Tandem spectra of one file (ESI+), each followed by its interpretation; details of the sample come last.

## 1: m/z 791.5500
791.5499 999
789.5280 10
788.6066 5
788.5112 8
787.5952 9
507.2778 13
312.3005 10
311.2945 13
Tentative composition C41H80N2O10P+. A better scan would help confirm this. Observed at 471 s.

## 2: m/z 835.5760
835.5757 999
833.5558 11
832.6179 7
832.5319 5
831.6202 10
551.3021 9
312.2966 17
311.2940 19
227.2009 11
Tentative composition C42H84NaO14+. Another ion of the same compound would help confirm this. Observed at 472 s.

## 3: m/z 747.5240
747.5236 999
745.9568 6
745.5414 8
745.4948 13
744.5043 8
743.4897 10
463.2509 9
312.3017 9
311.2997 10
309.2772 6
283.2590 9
Tentative composition C38H76NaO12+. A better scan would help confirm this. Observed at 472 s.
